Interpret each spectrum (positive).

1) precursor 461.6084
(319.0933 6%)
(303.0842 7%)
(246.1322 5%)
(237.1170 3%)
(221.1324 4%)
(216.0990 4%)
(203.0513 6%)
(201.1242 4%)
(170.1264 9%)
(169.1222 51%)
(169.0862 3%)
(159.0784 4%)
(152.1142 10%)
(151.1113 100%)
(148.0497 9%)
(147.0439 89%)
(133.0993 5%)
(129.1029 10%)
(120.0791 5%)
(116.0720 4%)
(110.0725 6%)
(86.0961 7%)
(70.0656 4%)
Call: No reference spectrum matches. Formula: undetermined. By mass alone: 129.1029 C6H13N2O+, 86.0961 C5H12N+. Retention time: 3.6 min.

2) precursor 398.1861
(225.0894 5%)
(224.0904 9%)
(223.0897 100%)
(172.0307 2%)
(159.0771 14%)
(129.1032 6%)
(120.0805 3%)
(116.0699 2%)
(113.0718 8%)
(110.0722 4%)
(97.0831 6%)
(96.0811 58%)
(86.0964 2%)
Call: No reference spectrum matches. Candidate ion formulas, none certain: C17H28N5O4S+ (score 0.12, explains 87%). By mass alone: 113.0718 C5H9N2O+, 96.0811 C6H10N+. Retention time: 3.8 min.

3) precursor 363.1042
(251.0697 12%) [C8H15N2O5S+]
(234.0454 9%)
(188.0382 7%) [C7H10NO3S+]
(173.1348 3%)
(164.0799 3%)
(163.0753 9%) [C10H11O2+]
(143.1174 4%)
(142.0314 6%) [C6H8NOS+]
(130.0506 13%) [C5H8NO3+]
(129.1036 7%)
(122.0273 13%) [C3H8NO2S+]
(120.0801 8%) [C8H10N+]
(115.0390 6%) [C5H7O3+]
(114.0443 5%)
(113.0425 100%) [C6H9S+]
(110.0682 5%)
(106.0397 4%)
(105.0365 15%) [C4H9OS+]
(105.0016 2%)
(86.0973 3%)
(85.0107 8%) [C4H5S+]
(84.0791 2%)
(84.0482 7%)
(80.0587 3%)
(79.0553 25%) [C6H7+]
Call: C14H23N2O5S2+; most likely C14H22N2O5S2 as [M+H]+. No structure assigned. Likely class: Carboxylic acids and derivatives. Retention time: 3.6 min.
Structure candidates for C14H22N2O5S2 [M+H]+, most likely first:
  O=C(CCC(NCC=CC=CCS)C(=O)O)NC(CS)C(=O)O (in silico), p=0.20
  none of these, p=0.80

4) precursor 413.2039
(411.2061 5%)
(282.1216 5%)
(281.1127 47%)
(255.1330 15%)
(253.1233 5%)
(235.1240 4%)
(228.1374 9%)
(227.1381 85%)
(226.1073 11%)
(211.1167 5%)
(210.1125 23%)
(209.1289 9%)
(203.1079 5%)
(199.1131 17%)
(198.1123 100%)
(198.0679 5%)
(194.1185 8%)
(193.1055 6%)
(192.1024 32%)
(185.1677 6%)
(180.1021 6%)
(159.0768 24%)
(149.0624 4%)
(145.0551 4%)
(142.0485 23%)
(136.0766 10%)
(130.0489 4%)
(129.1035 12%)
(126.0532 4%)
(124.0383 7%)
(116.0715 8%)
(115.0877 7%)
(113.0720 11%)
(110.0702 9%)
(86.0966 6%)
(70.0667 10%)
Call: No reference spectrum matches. Formula: undetermined. By mass alone: 159.0768 C6H11N2O3+, 136.0766 C8H10NO+, 116.0715 C5H10NO2+, 86.0966 C5H12N+. Retention time: 3.5 min.

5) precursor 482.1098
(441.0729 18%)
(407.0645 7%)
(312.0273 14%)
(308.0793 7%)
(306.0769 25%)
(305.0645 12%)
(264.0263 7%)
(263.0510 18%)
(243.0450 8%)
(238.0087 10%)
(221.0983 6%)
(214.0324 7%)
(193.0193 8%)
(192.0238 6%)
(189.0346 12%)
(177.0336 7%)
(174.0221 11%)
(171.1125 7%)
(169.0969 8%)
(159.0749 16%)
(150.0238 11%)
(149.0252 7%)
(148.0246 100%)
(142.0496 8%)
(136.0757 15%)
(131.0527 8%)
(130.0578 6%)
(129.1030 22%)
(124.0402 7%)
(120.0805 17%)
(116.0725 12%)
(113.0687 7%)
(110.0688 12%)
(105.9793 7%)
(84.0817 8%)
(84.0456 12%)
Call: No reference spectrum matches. Formula: undetermined. Precursor loses C6H8O6 to 306.0769. By mass alone: 142.0496 C6H8NO3+, 136.0757 C8H10NO+, 129.1030 C6H13N2O+, 120.0805 C8H10N+. Retention time: 3.4 min.

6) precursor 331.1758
(169.1240 3%)
(151.1125 8%) [C10H15O+]
(150.0635 11%)
(149.0598 100%) [C9H9O2+]
(133.1016 3%)
(110.0721 3%)
(105.0705 4%)
(105.0341 23%) [C7H5O+]
(84.0822 2%)
Call: Best ion formula, uncertain: C16H27O7+. Another ion of the same compound would help confirm this. Retention time: 3.6 min.

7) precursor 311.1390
(294.1105 13%)
(252.1078 3%)
(249.1117 5%)
(248.1060 9%)
(236.1005 5%)
(235.0946 16%)
(234.0915 64%) [C16H12NO+]
(233.0845 4%)
(222.0913 8%) [C15H12NO+]
(217.0843 3%)
(216.0834 9%)
(206.0978 14%)
(205.0978 6%) [C11H13N2O2+]
(200.0706 9%) [C12H10NO2+]
(189.0746 11%)
(188.0710 100%) [C11H10NO2+]
(170.0605 8%) [C11H8NO+]
(167.0228 5%)
(159.0876 4%)
(158.0591 16%)
(154.0655 4%) [C11H8N+]
(149.0594 56%) [C9H9O2+]
(149.0106 9%)
(147.0617 4%)
(146.0598 52%) [C9H8NO+]
(145.0308 3%)
(144.0802 24%) [C10H10N+]
(132.0803 5%) [C9H10N+]
(131.0664 7%)
(131.0003 6%)
(130.0645 96%) [C9H8N+]
(129.1008 5%)
(118.0683 7%)
(108.0526 4%)
(107.0499 74%) [C7H7O+]
(105.0355 18%)
Call: [M+H]+ of C18H18N2O3; a weak lead is O=C(O)C(Cc1c[nH]c2ccccc12)NCc1ccc(O)cc1 or something close to it. Retention time: 3.6 min.
Structure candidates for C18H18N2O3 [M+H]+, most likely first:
  O=C(O)C(Cc1c[nH]c2ccccc12)NCc1ccc(O)cc1, p=0.28
  O=C(O)C(Cc1c[nH]c2ccccc12)NCc1ccccc1O, p=0.04
  none of these, p=0.68

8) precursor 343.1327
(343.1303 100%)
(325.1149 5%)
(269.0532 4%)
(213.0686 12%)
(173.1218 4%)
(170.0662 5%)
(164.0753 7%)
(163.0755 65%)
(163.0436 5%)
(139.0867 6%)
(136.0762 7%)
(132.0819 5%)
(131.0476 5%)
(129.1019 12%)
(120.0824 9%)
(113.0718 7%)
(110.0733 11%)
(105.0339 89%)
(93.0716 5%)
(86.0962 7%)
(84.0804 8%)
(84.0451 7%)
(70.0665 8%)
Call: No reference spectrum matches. Formula: undetermined. By mass alone: 139.0867 C7H11N2O+, 136.0762 C8H10NO+, 113.0718 C5H9N2O+, 86.0962 C5H12N+, 84.0804 C5H10N+, 84.0451 C4H6NO+. Retention time: 3.2 min.

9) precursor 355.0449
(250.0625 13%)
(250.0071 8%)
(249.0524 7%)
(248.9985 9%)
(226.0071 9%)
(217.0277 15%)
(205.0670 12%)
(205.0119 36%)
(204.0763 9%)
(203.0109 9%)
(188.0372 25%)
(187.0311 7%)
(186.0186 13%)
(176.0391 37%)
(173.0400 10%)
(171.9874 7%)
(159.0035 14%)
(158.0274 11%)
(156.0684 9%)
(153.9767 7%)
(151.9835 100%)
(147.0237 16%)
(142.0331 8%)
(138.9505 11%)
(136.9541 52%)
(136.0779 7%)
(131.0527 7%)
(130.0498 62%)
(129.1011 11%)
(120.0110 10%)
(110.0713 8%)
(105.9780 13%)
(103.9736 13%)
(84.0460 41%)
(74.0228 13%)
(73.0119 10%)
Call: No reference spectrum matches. Formula: undetermined. By mass alone: 130.0498 C5H8NO3+, 110.0713 C5H8N3+. Retention time: 3.7 min.

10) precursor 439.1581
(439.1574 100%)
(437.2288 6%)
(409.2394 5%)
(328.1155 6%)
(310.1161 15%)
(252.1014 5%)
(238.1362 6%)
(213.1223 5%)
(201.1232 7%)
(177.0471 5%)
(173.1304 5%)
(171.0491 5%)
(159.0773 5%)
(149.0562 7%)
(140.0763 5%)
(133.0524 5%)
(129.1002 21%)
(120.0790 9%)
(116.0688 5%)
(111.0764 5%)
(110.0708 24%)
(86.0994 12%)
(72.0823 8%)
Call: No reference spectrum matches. Formula: undetermined. Precursor loses C5H7NO3 to 310.1161. By mass alone: 110.0708 C5H8N3+. Retention time: 3.4 min.

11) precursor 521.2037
(337.1041 4%)
(323.1325 4%)
(251.1062 4%) [C17H15O2+]
(220.1109 6%)
(219.1039 12%)
(213.1242 9%)
(195.1110 6%)
(189.0918 4%)
(187.1488 5%) [C14H19+]
(187.1096 5%)
(163.0768 26%)
(161.0601 21%) [C10H9O2+]
(159.0772 7%)
(148.0601 4%)
(147.0433 7%) [C9H7O2+]
(137.0612 4%)
(136.0756 5%)
(133.0647 8%) [C9H9O+]
(132.0529 12%)
(131.0486 100%) [C9H7O+]
(129.1015 9%)
(129.0682 4%)
(120.0798 5%)
(116.0686 4%)
(110.0723 6%)
(103.0551 12%) [C8H7+]
(102.0560 4%)
(86.0972 6%)
(84.0837 5%)
(70.0655 5%)
Call: Best ion formula, uncertain: C26H33O11+. Retention time: 3.3 min.

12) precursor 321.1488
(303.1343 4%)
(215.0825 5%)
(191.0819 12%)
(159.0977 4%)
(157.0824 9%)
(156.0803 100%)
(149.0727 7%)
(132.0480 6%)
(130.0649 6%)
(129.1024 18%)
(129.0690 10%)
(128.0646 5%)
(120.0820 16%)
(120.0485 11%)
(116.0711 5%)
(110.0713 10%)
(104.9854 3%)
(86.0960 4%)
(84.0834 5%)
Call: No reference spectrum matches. Formula: undetermined. By mass alone: 156.0803 C11H10N+, 130.0649 C9H8N+, 129.1024 C6H13N2O+, 116.0711 C5H10NO2+, 110.0713 C5H8N3+. Retention time: 3.3 min.

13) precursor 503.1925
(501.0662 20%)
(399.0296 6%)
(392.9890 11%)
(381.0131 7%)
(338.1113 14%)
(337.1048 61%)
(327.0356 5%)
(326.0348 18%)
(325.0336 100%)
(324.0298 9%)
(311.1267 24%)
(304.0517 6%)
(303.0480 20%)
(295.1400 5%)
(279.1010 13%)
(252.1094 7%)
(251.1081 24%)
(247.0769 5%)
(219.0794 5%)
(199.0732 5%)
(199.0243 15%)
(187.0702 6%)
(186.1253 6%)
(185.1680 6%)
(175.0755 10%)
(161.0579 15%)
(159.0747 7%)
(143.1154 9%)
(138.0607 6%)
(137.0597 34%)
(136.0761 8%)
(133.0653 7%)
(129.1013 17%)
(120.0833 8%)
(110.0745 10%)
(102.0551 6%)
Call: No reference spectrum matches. Formula: undetermined. By mass alone: 136.0761 C8H10NO+, 102.0551 C4H8NO2+. Retention time: 3.8 min.

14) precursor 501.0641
(501.0606 5%) [precursor]
(399.0273 3%)
(396.0311 9%)
(395.0292 41%)
(378.0204 5%)
(377.0169 30%)
(363.0319 3%)
(359.0081 5%)
(340.9929 5%)
(337.1039 6%)
(326.0376 7%)
(325.0322 45%) [C15H10NaO7+]
(324.0197 6%)
(305.0525 6%)
(304.0549 17%)
(303.0489 100%)
(223.1051 3%)
(199.0199 7%)
(169.1315 4%)
(138.0710 4%)
(136.0754 8%)
(129.1029 8%)
(120.0802 7%)
(115.0874 3%)
(110.0723 7%)
(102.0561 3%)
Call: [M+Na]+ of C21H18O13; a weak lead is Quercetin-3-O-glucuronide, O=C(O)C1OC(Oc2c(-c3ccc(O)c(O)c3)oc3cc(O)cc(O)c3c2=O)C(O)C(O)C1O or something close to it. Likely class: Flavonoids. Retention time: 3.8 min.
Structure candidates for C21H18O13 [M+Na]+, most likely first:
  Quercetin-3-O-glucuronide, O=C(O)C1OC(Oc2c(-c3ccc(O)c(O)c3)oc3cc(O)cc(O)c3c2=O)C(O)C(O)C1O, p=0.29
  Hypolaetin 8-glucuronide, O=C(O)C1OC(Oc2c(O)cc(O)c3c(=O)cc(-c4ccc(O)c(O)c4)oc23)C(O)C(O)C1O, p=0.07
  O=C(O)C1OC(Oc2cc3oc(-c4ccc(O)c(O)c4)cc(=O)c3c(O)c2O)C(O)C(O)C1O, p=0.05
  none of these, p=0.59

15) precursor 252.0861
(206.0796 7%)
(188.0712 12%) [C11H10NO2+]
(149.0592 4%)
(147.0641 6%)
(146.0602 30%) [C9H8NO+]
(128.0469 6%)
(121.0832 7%)
(120.0804 100%) [C8H10N+]
(118.0640 13%)
(103.0552 12%) [C8H7+]
Call: Tentatively n-carboxyacetyl-d-phenylalanine, O=C(O)CC(=O)NC(Cc1ccccc1)C(=O)O (C12H13NO5, [M+H]+). Retention time: 3.2 min.
Structure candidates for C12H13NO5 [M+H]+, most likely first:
  n-carboxyacetyl-d-phenylalanine, O=C(O)CC(=O)NC(Cc1ccccc1)C(=O)O, p=0.52
  none of these, p=0.48

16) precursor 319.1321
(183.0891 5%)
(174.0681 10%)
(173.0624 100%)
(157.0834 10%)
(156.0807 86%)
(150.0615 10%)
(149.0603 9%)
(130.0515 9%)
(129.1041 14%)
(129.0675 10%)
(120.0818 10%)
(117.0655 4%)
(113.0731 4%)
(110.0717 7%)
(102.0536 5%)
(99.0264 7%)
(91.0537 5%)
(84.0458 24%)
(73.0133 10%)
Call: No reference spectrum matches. Formula: undetermined. By mass alone: 156.0807 C11H10N+, 91.0537 C7H7+. Retention time: 3.6 min.

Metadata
Source given for the study: food fermentation metagenome
Acquired on: maXis
Preparation in this study: Ethanol extraction of fermented liquids; C18 reversed-phase UHPLC, Bruker maXis Impact, positive polarity LC-MS/MS.
Food ontology: watermelon
Material: Vinegar
Extract: ethanol
Method: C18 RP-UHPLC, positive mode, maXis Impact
Setting: beverage
Dataset: GFOP - Food - Plate3 fermentedLQ
